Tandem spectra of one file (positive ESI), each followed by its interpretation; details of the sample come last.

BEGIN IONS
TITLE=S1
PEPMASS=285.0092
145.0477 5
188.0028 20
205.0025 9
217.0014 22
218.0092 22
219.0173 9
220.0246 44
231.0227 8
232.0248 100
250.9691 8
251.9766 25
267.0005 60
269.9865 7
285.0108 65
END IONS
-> Reads as metal adduct ion. RT 5.9 min.

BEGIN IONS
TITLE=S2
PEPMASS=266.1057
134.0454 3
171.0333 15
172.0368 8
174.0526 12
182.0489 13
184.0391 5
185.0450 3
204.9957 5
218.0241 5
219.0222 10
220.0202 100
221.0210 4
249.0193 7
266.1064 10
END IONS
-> Composition C11H16N5OS+; not identified further. This scan alone may not settle the call. Much of the strong signal is not assigned to this ion. RT 5.1 min.

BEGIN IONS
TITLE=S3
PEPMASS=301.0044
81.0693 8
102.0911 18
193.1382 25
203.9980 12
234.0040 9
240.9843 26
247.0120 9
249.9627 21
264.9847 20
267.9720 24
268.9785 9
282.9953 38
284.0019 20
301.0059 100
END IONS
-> Mass differences fit H2O to 282.9953, CH4O to 268.9785, 2 H2O to 264.9847, C2H4O2 to 240.9843. Fragments with one fitting formula: 81.0693 C6H9+. Formula: undetermined. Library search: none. RT 4.8 min.

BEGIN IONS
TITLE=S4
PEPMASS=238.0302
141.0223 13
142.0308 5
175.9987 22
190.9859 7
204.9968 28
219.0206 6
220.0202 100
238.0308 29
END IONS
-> Reads as iron adduct ion (FeC5H16N3O2S+). RT 4.2 min.

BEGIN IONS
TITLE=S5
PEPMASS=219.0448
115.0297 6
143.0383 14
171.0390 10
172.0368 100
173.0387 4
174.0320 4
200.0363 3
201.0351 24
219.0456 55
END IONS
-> Mass differences fit H2O to 201.0351. Formula: undetermined. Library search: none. RT 3.6 min.

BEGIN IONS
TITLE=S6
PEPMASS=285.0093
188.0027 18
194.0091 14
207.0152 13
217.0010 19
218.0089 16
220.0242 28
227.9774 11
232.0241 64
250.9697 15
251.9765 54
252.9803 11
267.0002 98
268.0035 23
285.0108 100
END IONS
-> Reads as metal adduct ion. RT 6.2 min.

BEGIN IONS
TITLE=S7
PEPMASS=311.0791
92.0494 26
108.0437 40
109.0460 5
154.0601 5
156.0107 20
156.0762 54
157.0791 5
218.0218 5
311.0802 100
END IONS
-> [M+H]+ of C12H14N4O4S, probably Sulfadimethoxine, COc1cc(NS(=O)(=O)c2ccc(N)cc2)nc(OC)n1. Likely class: Benzene and substituted derivatives. RT 5.2 min.
Peak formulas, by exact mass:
  311.0802 C12H15N4O4S+ (precursor)
  218.0218 C6H8N3O4S+ from *S(=O)(=O)Nc1cc(OC)nc(OC)n1
  156.0762 C6H10N3O2+ from *Nc1cc(OC)nc(OC)n1
  156.0107 C6H6NO2S+ from *S(=O)(=O)c1ccc(N)cc1
  154.0601 C6H8N3O2+ from *Nc1cc(OC)nc(OC)n1
  108.0437 C6H6NO+
  92.0494 C6H6N+ from *c1ccc(N)cc1
Possible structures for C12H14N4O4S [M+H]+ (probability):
  Sulfadimethoxine, COc1cc(NS(=O)(=O)c2ccc(N)cc2)nc(OC)n1 0.78
  sulphamoprine, COc1cc(OC)nc(NS(=O)(=O)c2ccc(N)cc2)n1 0.09
  Sulfadoxine, COc1ncnc(NS(=O)(=O)c2ccc(N)cc2)c1OC 0.05
  not listed 0.08

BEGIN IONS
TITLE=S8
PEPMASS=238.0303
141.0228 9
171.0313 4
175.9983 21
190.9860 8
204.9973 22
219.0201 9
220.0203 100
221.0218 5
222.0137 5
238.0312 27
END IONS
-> Reads as iron adduct ion (FeC5H16N3O2S+). RT 4.2 min.

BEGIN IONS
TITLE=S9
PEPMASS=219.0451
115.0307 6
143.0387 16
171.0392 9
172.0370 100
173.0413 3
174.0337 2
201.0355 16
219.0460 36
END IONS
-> Mass differences fit H2O to 201.0355. Formula: undetermined. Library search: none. RT 2.9 min.

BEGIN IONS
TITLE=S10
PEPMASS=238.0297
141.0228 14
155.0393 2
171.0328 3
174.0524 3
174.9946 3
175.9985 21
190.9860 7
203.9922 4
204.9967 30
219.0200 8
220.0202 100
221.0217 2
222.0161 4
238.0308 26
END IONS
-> Reads as iron adduct ion (FeC5H16N3O2S+). RT 4.5 min.

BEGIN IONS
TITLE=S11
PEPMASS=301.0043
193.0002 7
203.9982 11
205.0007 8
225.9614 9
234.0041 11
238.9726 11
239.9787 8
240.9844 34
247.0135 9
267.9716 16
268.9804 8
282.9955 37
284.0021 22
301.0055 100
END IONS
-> Mass differences fit H2O to 282.9955, C2H4O2 to 240.9844. Formula: undetermined. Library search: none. RT 5.0 min.

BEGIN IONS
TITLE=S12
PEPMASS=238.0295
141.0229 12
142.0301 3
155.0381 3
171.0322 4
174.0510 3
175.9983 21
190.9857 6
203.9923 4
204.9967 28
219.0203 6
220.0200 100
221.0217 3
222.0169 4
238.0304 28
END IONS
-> Reads as iron adduct ion (FeC5H16N3O2S+). RT 4.4 min.

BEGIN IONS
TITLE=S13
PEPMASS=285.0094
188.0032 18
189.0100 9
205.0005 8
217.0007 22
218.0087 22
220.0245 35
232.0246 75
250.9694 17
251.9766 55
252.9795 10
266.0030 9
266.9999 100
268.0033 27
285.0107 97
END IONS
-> Reads as metal adduct ion. RT 6.1 min.

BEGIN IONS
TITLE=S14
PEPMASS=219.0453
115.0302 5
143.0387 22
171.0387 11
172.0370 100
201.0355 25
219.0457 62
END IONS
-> Mass differences fit H2O to 201.0355. Fragments with one fitting formula: 171.0387 C6H7N2O4+. Formula: undetermined. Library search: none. RT 2.8 min.

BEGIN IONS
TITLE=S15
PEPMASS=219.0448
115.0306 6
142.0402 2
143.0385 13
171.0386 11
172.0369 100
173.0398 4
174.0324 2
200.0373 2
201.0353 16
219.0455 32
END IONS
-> Mass differences fit H2O to 201.0353. Formula: undetermined. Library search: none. RT 3.6 min.

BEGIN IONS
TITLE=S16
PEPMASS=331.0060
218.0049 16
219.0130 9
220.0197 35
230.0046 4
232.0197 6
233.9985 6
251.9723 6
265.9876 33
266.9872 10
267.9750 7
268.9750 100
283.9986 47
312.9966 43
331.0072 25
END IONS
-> Mass differences fit H2O to 312.9966. Formula: undetermined. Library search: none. RT 4.9 min.

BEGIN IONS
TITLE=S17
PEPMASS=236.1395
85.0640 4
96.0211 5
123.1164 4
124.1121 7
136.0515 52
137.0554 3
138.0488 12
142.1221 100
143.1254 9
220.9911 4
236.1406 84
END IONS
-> Fragments with one fitting formula: 124.1121 C8H14N+. Tentative formulas, best first: C12H18N3O2+ (score 0.22, explains 72%). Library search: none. RT 6.2 min.

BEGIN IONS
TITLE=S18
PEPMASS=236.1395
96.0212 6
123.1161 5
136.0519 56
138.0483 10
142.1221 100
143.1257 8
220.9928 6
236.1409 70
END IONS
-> Tentative formulas, best first: C12H18N3O2+ (score 0.15, explains 72%). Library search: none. RT 6.2 min.

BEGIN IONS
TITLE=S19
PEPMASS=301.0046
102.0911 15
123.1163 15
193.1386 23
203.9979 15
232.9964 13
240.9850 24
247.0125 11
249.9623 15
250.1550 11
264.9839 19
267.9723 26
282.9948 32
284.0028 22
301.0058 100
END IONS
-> Mass differences fit H2O to 282.9948, 2 H2O to 264.9839, C2H4O2 to 240.9850. Formula: undetermined. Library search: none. RT 4.5 min.

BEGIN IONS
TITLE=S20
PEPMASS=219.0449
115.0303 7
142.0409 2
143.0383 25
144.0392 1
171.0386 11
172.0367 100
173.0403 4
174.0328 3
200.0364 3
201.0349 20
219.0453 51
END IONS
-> Mass differences fit H2O to 201.0349. Formula: undetermined. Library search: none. RT 3.3 min.

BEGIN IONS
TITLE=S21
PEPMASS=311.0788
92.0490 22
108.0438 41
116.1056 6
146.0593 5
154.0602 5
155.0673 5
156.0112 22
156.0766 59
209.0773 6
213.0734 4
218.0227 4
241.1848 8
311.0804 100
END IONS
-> [M+H]+ of C12H14N4O4S, probably Sulfadimethoxine, COc1cc(NS(=O)(=O)c2ccc(N)cc2)nc(OC)n1. Likely class: Benzene and substituted derivatives. RT 6.2 min.
Peak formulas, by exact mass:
  311.0804 C12H15N4O4S+ (precursor)
  218.0227 C6H8N3O4S+ from *S(=O)(=O)Nc1cc(OC)nc(OC)n1
  156.0766 C6H10N3O2+ from *Nc1cc(OC)nc(OC)n1
  156.0112 C6H6NO2S+ from *S(=O)(=O)c1ccc(N)cc1
  154.0602 C6H8N3O2+ from *Nc1cc(OC)nc(OC)n1
  146.0593 C9H8NO+
  108.0438 C6H6NO+
  92.0490 C6H6N+ from *c1ccc(N)cc1
Possible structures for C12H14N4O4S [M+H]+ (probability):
  Sulfadimethoxine, COc1cc(NS(=O)(=O)c2ccc(N)cc2)nc(OC)n1 0.76
  sulphamoprine, COc1cc(OC)nc(NS(=O)(=O)c2ccc(N)cc2)n1 0.09
  Sulfadoxine, COc1ncnc(NS(=O)(=O)c2ccc(N)cc2)c1OC 0.05
  not listed 0.10

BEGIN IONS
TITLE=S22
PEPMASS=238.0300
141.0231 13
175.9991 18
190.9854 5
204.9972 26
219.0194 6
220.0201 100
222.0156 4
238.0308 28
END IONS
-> Reads as iron adduct ion (FeC5H16N3O2S+). RT 4.2 min.

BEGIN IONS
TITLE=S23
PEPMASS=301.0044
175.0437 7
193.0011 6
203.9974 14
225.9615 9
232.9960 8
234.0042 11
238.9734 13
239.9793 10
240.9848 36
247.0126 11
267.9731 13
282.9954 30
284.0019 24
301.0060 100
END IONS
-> Mass differences fit H2O to 282.9954, C2H4O2 to 240.9848. Formula: undetermined. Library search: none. RT 5.0 min.

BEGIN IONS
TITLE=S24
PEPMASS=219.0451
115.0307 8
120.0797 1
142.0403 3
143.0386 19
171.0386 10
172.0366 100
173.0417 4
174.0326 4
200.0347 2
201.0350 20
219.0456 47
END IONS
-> Mass differences fit H2O to 201.0350. Formula: undetermined. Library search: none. RT 3.1 min.

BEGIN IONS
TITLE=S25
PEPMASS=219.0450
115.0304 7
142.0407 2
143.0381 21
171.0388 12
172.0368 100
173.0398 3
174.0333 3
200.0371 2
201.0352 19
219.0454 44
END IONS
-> Mass differences fit H2O to 201.0352. Formula: undetermined. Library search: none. RT 3.1 min.

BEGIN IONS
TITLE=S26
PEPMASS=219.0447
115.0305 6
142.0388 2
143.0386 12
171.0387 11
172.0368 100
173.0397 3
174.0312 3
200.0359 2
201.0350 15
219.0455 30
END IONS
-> Mass differences fit H2O to 201.0350. Formula: undetermined. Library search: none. RT 3.6 min.

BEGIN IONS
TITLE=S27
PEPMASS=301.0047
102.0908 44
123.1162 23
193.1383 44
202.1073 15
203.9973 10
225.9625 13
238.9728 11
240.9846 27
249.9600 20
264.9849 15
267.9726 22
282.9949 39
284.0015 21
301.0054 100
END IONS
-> Mass differences fit H2O to 282.9949, 2 H2O to 264.9849, C2H4O2 to 240.9846. Formula: undetermined. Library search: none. RT 4.7 min.

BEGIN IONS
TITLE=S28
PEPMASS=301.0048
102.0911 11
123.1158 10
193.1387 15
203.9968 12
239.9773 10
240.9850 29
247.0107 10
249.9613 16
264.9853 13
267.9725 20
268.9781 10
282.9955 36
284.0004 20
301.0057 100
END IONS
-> Mass differences fit H2O to 282.9955, 2 H2O to 264.9853, C2H4O2 to 240.9850. Formula: undetermined. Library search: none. RT 4.5 min.

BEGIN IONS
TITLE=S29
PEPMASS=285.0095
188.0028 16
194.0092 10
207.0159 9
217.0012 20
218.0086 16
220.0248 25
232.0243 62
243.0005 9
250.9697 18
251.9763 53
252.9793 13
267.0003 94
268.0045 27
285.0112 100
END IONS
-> Reads as metal adduct ion. RT 6.2 min.

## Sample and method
Species: Burkholderia cenocepacia
Mass spectrometer: impact II
Preparation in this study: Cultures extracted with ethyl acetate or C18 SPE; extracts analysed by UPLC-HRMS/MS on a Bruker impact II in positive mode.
Extract: ethyl acetate
Method: positive mode, impact II
Medium: M9 minimal medium
Strain: J2315
Genotype: wild type
Dataset: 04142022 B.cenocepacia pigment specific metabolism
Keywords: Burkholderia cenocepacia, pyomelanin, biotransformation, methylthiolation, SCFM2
